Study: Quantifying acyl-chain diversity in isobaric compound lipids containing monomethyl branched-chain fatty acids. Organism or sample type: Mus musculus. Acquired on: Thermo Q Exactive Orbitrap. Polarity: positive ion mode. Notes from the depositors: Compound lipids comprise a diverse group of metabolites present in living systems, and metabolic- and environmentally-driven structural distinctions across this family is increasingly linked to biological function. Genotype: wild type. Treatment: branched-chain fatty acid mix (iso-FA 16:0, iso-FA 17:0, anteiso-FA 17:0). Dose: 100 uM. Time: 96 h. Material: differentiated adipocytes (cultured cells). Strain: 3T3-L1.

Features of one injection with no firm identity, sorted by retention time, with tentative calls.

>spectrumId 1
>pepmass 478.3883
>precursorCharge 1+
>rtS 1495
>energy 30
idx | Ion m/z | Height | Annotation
1 | 88.112 | 1000 | C5H14N+
END
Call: Ion formula probably C29H52NO4+. This scan alone may not settle the call. Estimated probability 0.89.

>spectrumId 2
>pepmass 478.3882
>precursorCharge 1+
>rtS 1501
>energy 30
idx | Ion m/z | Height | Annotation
1 | 88.112 | 1000 | C5H14N+
END
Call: Ion formula probably C29H52NO4+. This scan alone may not settle the call. Estimated probability 0.89.

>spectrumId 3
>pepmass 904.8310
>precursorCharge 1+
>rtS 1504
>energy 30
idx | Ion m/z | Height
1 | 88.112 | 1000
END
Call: Ion formula probably C57H110NO6+. Class: Glycerolipids. Estimated probability 0.83.

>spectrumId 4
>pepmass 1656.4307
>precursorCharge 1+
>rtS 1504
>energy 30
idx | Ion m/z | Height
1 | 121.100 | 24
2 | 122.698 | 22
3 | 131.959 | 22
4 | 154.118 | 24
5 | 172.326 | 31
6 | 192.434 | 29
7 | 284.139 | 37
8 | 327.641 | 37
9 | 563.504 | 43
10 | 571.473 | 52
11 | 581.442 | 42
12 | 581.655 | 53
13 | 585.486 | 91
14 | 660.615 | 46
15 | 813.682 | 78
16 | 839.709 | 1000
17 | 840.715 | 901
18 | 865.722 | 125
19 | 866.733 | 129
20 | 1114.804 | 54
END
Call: Ion formula probably C104H192NaO12+. This ion alone may not settle the call. Much of the strong signal is not assigned to this ion.

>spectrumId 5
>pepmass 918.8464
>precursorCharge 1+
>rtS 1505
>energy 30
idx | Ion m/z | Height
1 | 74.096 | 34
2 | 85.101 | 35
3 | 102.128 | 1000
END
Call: Ion formula probably C58H112NO6+. Class: Glycerolipids. Estimated probability 0.88.

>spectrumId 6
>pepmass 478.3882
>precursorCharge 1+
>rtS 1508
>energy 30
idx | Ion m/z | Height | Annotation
1 | 88.112 | 1000 | C5H14N+
END
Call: Ion formula probably C29H52NO4+. Class: Steroids and steroid derivatives. This scan alone may not settle the call. Estimated probability 0.89.

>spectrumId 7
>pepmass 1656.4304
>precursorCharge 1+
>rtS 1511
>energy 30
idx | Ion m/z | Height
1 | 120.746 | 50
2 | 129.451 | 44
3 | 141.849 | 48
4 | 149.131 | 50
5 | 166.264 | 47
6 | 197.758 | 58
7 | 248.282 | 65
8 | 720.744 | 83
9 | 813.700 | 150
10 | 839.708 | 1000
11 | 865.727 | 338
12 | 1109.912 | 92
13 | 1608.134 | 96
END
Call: Ion formula probably C104H192NaO12+. This ion alone may not settle the call. Much of the strong signal is not assigned to this ion.

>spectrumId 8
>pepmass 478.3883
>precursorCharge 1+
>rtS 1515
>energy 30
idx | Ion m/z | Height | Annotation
1 | 88.112 | 1000 | C5H14N+
END
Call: Ion formula probably C29H52NO4+. Class: Steroids and steroid derivatives. This scan alone may not settle the call. Estimated probability 0.88.
